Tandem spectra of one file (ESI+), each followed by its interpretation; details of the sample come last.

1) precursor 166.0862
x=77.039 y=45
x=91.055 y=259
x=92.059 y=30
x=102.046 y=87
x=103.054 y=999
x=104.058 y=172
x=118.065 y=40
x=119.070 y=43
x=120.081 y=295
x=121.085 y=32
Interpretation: Tentatively Phenylalanine, NC(Cc1ccccc1)C(=O)O (C9H11NO2, [M+H]+). It comes off at 0.5 min.
Annotated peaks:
- 120.081 = C8H10N+ (CH2O2 lost)
- 103.054 = C8H7+ (CH5NO2 lost)
- 91.055 = C7H7+ (C2H5NO2 lost)
- 77.039 = C6H5+ (C3H7NO2 lost)
Structure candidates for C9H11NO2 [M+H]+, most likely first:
- Phenylalanine, NC(Cc1ccccc1)C(=O)O (0.68)
- none of these (0.32)

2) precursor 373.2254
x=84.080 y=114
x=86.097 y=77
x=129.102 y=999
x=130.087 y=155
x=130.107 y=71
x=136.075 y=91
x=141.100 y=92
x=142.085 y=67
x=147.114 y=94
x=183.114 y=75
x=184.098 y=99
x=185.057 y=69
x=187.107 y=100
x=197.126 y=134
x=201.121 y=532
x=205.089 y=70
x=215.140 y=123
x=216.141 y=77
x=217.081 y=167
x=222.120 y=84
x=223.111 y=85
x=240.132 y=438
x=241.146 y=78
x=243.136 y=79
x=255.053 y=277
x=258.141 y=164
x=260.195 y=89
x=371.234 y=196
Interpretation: Small ions: 130.087 C6H12NO2+, 86.097 C5H12N+, 84.080 C5H10N+. No formula scored well. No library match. It comes off at 0.6 min.

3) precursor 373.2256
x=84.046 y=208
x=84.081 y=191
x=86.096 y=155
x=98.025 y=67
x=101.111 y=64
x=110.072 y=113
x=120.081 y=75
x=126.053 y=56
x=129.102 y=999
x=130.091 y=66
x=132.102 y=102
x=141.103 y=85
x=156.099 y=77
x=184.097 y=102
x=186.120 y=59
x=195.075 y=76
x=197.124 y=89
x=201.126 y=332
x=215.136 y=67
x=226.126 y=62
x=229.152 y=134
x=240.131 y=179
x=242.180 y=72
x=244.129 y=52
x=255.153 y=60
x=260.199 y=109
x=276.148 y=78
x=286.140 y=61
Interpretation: Small ions: 120.081 C8H10N+, 86.096 C5H12N+, 84.081 C5H10N+, 84.046 C4H6NO+. No formula scored well. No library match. It comes off at 2.8 min.

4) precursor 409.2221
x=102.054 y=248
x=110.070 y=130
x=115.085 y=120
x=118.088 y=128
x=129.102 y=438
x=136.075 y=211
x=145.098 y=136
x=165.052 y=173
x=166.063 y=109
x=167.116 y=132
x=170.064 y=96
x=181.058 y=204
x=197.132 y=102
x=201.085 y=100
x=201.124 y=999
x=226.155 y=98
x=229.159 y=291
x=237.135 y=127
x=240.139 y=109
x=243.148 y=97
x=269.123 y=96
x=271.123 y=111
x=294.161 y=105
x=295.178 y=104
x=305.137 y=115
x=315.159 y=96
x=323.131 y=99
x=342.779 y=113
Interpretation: Losses from the precursor: C6H12O6 to 229.159. Small ions: 115.085 C5H11N2O+, 102.054 C4H8NO2+. No formula scored well. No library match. It comes off at 2.8 min.

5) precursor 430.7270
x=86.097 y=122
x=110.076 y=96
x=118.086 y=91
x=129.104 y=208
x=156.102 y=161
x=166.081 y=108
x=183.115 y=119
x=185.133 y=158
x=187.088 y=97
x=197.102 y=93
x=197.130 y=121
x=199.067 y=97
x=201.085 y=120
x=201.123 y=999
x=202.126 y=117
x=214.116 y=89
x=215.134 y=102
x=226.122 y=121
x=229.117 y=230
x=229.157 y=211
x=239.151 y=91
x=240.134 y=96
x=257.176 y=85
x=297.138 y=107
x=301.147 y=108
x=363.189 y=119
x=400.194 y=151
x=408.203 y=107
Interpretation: Small ions: 118.086 C5H12NO2+, 86.097 C5H12N+. No formula scored well. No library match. It comes off at 2.9 min.

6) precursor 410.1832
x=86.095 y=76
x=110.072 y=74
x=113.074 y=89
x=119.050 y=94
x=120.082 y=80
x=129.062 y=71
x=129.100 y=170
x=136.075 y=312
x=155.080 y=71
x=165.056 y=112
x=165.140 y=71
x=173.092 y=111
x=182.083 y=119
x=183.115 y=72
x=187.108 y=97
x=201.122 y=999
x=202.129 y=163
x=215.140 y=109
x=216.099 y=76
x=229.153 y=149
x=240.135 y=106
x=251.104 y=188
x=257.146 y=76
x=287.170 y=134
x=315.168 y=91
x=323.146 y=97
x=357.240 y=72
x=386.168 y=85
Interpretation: Small ions: 165.140 C10H17N2+. No formula scored well. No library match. It comes off at 2.9 min.

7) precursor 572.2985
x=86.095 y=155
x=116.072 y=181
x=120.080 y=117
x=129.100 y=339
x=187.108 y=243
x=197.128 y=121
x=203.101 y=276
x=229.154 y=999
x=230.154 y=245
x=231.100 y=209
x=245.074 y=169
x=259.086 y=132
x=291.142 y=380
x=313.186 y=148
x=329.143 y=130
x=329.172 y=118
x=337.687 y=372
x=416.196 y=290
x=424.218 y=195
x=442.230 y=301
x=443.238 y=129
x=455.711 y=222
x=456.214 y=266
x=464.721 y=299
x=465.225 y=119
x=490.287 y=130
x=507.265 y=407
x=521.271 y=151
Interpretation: Small ions: 86.095 C5H12N+. No formula scored well. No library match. It comes off at 3.0 min.

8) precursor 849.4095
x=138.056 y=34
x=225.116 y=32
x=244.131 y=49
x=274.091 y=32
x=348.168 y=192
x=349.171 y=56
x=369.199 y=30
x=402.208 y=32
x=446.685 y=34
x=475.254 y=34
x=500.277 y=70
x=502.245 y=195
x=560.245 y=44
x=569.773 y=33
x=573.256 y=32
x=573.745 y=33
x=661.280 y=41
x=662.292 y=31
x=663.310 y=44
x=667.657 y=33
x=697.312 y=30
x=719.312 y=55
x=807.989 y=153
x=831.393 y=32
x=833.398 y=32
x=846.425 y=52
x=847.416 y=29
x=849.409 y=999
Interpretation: Small ions: 138.056 C7H8NO2+. No formula scored well. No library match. It comes off at 3.1 min.

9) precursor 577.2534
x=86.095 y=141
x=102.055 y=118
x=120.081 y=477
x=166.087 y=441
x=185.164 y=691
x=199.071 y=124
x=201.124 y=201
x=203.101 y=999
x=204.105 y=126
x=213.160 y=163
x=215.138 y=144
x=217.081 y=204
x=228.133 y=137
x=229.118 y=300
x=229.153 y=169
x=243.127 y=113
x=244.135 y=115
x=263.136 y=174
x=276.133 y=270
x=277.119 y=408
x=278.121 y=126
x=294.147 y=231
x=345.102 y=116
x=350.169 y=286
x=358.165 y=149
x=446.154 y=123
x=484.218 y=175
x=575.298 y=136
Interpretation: Small ions: 120.081 C8H10N+, 102.055 C4H8NO2+, 86.095 C5H12N+. No formula scored well. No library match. It comes off at 3.1 min.

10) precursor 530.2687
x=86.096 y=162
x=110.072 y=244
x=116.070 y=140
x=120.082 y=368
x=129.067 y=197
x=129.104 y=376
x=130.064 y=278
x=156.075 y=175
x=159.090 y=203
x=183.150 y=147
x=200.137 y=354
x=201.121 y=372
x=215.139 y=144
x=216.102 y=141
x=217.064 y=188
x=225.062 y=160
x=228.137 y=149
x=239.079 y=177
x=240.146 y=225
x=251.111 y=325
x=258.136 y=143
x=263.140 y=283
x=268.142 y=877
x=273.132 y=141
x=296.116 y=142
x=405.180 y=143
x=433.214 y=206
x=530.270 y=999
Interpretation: Small ions: 116.070 C5H10NO2+, 86.096 C5H12N+. No formula scored well. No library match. It comes off at 3.3 min.

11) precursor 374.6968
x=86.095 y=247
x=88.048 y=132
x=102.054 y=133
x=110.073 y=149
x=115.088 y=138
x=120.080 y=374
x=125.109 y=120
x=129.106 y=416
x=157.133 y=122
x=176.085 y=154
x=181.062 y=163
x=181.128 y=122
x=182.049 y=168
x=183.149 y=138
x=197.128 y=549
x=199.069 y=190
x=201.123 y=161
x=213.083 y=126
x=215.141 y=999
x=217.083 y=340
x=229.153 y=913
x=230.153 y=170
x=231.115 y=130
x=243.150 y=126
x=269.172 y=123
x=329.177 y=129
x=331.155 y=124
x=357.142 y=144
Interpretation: Small ions: 102.054 C4H8NO2+, 86.095 C5H12N+. No formula scored well. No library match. It comes off at 3.3 min.

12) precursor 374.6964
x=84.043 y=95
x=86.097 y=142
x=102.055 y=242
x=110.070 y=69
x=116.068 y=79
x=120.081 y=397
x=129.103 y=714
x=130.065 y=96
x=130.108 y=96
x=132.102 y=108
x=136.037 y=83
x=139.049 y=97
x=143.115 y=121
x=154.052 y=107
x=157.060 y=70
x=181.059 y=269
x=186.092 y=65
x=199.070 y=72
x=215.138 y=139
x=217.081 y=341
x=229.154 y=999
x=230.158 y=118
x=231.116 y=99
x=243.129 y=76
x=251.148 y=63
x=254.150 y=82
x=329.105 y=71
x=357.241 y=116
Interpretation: Small ions: 130.065 C9H8N+, 120.081 C8H10N+, 102.055 C4H8NO2+, 86.097 C5H12N+. No formula scored well. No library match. It comes off at 3.4 min.

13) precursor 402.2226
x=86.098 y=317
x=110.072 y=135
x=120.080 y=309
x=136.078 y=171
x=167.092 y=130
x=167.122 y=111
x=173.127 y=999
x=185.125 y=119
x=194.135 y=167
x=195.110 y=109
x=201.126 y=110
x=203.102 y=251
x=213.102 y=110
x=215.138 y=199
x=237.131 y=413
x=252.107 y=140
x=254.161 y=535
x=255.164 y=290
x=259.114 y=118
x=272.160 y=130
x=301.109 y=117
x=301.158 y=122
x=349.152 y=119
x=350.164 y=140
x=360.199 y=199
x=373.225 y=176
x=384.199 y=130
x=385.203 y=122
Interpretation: Best ion formula, uncertain: C18H32N3O7+. A better scan would help confirm this. It comes off at 3.4 min.

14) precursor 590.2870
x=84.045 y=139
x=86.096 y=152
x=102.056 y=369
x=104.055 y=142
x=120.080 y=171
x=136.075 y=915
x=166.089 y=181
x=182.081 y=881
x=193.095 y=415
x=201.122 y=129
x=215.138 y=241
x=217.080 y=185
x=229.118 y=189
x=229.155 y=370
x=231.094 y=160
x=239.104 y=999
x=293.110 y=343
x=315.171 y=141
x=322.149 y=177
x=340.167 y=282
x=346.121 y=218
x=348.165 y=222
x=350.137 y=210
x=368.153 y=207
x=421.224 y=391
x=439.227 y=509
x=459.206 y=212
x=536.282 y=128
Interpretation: Small ions: 102.056 C4H8NO2+, 86.096 C5H12N+, 84.045 C4H6NO+. No formula scored well. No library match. It comes off at 3.4 min.

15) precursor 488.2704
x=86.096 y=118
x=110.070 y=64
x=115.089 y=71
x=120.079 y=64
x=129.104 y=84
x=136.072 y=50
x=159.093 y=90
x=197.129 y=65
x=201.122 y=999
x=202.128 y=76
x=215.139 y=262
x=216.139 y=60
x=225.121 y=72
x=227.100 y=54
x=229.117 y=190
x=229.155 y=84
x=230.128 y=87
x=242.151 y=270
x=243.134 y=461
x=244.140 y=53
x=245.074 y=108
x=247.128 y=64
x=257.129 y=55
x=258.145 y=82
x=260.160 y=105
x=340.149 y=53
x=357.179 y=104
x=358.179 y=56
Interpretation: C21H38N5O8+; most likely C21H37N5O8 as [M+H]+. No structure assigned. It comes off at 3.4 min.
Annotated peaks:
- 358.179 = C19H24N3O4+ (C2H14N2O4 lost)
- 260.160 = C11H22N3O4+
- 258.145 = C11H20N3O4+
- 257.129 = C15H17N2O2+
- 247.128 = C10H19N2O5+
- 243.134 = C11H19N2O4+
- 242.151 = C11H20N3O3+
- 230.128 = C13H16N3O+
- 229.155 = C11H21N2O3+
- 229.117 = C10H17N2O4+
- 215.139 = C10H19N2O3+
- 201.122 = C9H17N2O3+
- 197.129 = C10H17N2O2+
- 159.093 = C10H11N2+
- 136.072 = C3H10N3O3+
- 120.079 = C8H10N+
- 110.070 = C5H8N3+
- 86.096 = C5H12N+

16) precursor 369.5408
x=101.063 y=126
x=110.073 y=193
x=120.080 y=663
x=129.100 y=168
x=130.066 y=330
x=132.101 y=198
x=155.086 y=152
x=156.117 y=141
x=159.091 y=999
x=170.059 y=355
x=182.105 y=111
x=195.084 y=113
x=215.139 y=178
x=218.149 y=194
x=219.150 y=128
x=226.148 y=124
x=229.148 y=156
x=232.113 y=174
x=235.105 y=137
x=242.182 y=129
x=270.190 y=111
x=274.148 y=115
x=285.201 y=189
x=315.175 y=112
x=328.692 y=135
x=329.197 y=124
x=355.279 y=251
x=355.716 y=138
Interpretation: Small ions: 155.086 C12H11+, 130.066 C9H8N+. No formula scored well. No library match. It comes off at 3.4 min.

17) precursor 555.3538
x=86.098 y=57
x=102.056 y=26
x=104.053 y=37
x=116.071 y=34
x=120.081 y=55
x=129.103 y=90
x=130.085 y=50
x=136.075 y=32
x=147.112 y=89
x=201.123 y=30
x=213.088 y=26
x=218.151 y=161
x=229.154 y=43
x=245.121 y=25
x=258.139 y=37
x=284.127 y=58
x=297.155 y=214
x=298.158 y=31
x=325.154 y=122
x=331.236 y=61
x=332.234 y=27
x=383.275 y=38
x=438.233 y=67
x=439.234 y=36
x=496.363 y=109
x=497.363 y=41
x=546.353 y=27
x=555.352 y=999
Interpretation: Small ions: 120.081 C8H10N+, 116.071 C5H10NO2+, 102.056 C4H8NO2+, 86.098 C5H12N+. No formula scored well. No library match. It comes off at 3.5 min.

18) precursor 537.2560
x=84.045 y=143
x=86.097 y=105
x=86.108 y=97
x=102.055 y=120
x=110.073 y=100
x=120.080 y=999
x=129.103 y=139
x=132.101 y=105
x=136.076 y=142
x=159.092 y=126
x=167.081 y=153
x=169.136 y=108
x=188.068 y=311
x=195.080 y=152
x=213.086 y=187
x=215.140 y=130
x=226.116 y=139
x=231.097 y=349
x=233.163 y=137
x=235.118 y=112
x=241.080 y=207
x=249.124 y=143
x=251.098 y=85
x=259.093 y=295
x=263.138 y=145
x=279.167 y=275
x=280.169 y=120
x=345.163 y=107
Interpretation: Best ion formula, uncertain: C25H37N4O9+. This ion alone may not settle the call. It comes off at 3.5 min.
Annotated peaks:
- 279.167 = C10H23N4O5+
- 263.138 = C14H19N2O3+
- 259.093 = C10H15N2O6+
- 251.098 = C7H15N4O6+
- 249.124 = C13H17N2O3+
- 233.163 = C14H21N2O+
- 231.097 = C9H15N2O5+
- 215.140 = C10H19N2O3+
- 213.086 = C9H13N2O4+
- 195.080 = C14H11O+
- 167.081 = C8H11N2O2+
- 159.092 = C10H11N2+
- 136.076 = C8H10NO+
- 132.101 = C6H14NO2+
- 129.103 = C6H13N2O+
- 120.080 = C8H10N+
- 102.055 = C4H8NO2+
- 86.097 = C5H12N+
- 84.045 = C4H6NO+

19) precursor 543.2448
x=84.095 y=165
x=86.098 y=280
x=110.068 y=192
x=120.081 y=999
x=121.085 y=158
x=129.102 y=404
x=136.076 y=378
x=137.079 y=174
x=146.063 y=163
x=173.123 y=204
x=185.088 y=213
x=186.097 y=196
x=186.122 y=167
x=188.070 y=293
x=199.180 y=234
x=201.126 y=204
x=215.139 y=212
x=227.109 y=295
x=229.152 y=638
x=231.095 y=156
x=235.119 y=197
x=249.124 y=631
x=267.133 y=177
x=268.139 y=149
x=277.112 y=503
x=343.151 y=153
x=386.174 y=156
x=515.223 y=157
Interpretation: C27H35N4O8+; most likely C27H34N4O8 as [M+H]+. No structure assigned. A better scan would help confirm this. It comes off at 3.5 min.
Annotated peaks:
- 277.112 = C9H17N4O6+
- 268.139 = C10H22NO7+
- 267.133 = C13H19N2O4+
- 249.124 = C13H17N2O3+
- 231.095 = C4H15N4O7+
- 215.139 = C10H19N2O3+
- 201.126 = C14H17O+
- 199.180 = C11H23N2O+
- 188.070 = C11H10NO2+
- 186.122 = C8H16N3O2+
- 136.076 = C8H10NO+
- 129.102 = C6H13N2O+
- 120.081 = C8H10N+
- 86.098 = C5H12N+

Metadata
Organism or sample type: Homo sapiens
MS platform: maXis
Study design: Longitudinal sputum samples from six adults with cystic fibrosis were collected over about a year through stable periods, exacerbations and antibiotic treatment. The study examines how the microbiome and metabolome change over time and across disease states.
Sample: clinical group: cystic fibrosis; extract: ethyl acetate and methanol; method: Bruker maXis Impact II, C18 reversed-phase LC-MS/MS; material: sputum
Project: Longitudinal CF Sputum Samples
Accession: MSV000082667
